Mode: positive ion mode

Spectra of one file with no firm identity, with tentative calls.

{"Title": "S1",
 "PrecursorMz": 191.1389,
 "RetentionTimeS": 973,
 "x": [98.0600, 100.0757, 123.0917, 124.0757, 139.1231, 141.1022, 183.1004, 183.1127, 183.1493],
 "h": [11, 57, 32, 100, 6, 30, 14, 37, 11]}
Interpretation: Ion formula probably C8H19N2O3+. Confidence 0.83.
Annotated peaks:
- 141.1022 C7H13N2O+ (CH6O2 lost)
- 124.0757 C7H10NO+ (CH9NO2 lost)
- 123.0917 C7H11N2+ (CH8O3 lost)
- 100.0757 C5H10NO+ (C3H9NO2 lost)
- 98.0600 C5H8NO+ (C3H11NO2 lost)

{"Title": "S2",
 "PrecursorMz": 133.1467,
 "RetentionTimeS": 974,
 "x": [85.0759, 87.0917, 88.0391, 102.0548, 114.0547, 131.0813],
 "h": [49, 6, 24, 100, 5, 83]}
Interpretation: Small ions: 87.0917 C4H11N2+. No formula scored well. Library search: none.

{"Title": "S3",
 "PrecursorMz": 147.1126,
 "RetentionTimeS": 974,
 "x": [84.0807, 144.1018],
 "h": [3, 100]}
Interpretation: Ion formula probably C6H15N2O2+. Much of the strong signal is not assigned to this ion.

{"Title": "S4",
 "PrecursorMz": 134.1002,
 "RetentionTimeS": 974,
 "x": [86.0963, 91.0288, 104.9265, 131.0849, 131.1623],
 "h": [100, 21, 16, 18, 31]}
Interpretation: Ion formula probably C5H13N2O2+. The selected precursor is its M+1 isotope peak.

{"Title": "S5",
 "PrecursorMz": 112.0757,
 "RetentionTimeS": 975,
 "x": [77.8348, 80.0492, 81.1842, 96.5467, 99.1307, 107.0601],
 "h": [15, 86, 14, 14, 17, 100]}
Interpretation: Ion C6H10NO+, likely [M+H]+ of C6H9NO; structure open. Much of the strong signal is not assigned to this ion.

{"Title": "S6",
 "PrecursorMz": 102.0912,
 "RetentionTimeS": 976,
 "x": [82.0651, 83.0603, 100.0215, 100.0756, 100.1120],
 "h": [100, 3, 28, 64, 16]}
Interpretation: Ion formula C5H12NO+; adduct and structure open.

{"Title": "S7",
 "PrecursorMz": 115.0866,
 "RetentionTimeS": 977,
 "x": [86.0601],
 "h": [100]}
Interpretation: Ion formula probably C5H11N2O+. Another ion of the same compound would help confirm this. Confidence 0.88.
Annotated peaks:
- 86.0601 C4H8NO+ (CH3N lost)

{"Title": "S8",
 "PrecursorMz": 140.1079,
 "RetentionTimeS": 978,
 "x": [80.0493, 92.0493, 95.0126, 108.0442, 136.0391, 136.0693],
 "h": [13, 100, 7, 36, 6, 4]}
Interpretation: Small ions: 80.0493 C5H6N+. No formula scored well. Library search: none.

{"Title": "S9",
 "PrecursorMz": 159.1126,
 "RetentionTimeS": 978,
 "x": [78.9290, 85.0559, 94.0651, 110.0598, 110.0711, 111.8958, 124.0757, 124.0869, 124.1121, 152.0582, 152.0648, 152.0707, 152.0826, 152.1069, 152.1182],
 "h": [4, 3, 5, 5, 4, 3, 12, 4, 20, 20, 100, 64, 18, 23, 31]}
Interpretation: Neutral losses: H2O + NH3 to 124.0757. No formula scored well. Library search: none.

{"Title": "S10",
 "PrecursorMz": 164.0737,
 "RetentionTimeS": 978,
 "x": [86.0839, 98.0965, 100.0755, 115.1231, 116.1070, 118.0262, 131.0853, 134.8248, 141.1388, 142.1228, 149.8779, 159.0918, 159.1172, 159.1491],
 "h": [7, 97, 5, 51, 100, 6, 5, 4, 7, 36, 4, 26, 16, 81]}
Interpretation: Ion formula probably C6H14NO2S+. Much of the strong signal is not assigned to this ion.

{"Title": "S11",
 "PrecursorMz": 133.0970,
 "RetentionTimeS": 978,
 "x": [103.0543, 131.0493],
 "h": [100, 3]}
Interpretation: Ion formula probably C5H13N2O2+. Much of the strong signal is not assigned to this ion.

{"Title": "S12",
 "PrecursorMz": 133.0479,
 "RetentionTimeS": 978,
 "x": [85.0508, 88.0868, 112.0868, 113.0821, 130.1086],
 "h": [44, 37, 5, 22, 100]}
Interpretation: No formula scored well. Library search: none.

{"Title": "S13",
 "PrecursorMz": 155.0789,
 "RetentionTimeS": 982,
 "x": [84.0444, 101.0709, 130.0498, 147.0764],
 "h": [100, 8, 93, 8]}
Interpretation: Ion formula probably C5H12N2NaO2+. Another ion of the same compound would help confirm this. Confidence 0.86.
Annotated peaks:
- 101.0709 C4H9N2O+ (CH3NaO lost)
- 84.0444 C4H6NO+ (CH6NNaO lost)

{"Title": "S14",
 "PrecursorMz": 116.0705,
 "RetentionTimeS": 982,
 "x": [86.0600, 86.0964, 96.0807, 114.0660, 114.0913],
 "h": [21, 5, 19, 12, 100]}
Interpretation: Ion formula probably C5H10NO2+. Much of the strong signal is not assigned to this ion.

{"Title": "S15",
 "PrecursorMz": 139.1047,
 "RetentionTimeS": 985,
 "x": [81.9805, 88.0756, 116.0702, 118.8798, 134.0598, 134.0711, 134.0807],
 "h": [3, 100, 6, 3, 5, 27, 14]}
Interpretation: No formula scored well. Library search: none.

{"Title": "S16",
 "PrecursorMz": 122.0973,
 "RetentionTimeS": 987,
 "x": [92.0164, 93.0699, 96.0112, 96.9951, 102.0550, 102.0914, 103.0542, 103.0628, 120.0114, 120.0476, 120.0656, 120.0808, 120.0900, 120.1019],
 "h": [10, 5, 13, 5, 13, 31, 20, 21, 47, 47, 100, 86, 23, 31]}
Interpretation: Neutral losses: HF to 102.0914. Small ions: 120.0808 C8H10N+, 93.0699 C7H9+. Possible markers: 120.0808 (phenylalanine immonium). No formula scored well. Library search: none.

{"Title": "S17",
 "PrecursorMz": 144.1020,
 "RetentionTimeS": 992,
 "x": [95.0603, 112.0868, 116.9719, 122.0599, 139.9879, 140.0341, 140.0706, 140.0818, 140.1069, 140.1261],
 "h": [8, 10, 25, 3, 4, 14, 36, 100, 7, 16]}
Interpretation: Ion formula C7H14NO2+; adduct and structure open. Much of the strong signal is not assigned to this ion.

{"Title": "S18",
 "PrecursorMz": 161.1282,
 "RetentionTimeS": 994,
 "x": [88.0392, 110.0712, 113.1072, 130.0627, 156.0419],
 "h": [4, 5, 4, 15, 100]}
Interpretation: Ion formula probably C7H17N2O2+. Much of the strong signal is not assigned to this ion.

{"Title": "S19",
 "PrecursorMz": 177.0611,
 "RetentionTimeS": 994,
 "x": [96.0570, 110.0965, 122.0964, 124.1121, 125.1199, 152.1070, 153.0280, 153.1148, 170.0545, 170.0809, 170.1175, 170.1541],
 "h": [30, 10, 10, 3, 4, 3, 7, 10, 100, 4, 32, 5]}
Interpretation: No formula scored well. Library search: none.

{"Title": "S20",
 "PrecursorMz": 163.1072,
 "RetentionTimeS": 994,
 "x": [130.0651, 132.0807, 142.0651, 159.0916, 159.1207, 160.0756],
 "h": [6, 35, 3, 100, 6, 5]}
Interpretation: No formula scored well. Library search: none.

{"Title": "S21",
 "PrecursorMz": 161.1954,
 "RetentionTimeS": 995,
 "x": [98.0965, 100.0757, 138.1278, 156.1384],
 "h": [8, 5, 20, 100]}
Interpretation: No formula scored well. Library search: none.

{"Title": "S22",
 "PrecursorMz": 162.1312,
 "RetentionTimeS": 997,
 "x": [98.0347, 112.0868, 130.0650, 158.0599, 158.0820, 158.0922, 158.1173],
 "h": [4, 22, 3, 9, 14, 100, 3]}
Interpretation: No formula scored well. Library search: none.

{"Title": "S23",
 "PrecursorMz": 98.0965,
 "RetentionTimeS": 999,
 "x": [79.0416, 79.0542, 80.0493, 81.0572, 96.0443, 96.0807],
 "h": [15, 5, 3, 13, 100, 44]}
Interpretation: Ion formula C6H12N+; adduct and structure open. Much of the strong signal is not assigned to this ion.

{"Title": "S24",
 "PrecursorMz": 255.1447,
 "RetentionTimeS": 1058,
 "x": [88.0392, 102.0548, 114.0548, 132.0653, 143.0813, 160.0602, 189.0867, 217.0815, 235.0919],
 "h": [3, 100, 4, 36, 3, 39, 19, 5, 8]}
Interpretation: Ion formula probably C11H19N4O3+. Confidence 0.53.
Annotated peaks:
- 132.0653 C5H10NO3+
- 102.0548 C4H8NO2+

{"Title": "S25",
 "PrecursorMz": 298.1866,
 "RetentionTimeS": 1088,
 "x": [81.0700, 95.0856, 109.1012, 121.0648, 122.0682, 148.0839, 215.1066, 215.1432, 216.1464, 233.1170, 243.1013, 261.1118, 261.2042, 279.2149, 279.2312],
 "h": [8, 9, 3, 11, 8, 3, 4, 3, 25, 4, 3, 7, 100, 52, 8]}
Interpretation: Small ions: 95.0856 C7H11+, 81.0700 C6H9+. No formula scored well. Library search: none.

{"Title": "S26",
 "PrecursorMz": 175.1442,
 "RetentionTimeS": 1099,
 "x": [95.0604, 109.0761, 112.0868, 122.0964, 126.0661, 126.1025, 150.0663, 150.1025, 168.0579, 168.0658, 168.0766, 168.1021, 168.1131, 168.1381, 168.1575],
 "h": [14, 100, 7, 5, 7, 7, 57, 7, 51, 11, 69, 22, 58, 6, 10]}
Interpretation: Ion formula probably C8H19N2O2+. Much of the strong signal is not assigned to this ion.

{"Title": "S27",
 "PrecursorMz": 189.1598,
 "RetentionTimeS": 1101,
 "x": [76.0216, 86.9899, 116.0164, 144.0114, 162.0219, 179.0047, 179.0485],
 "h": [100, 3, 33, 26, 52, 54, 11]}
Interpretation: Ion formula probably C9H21N2O2+. Much of the strong signal is not assigned to this ion.
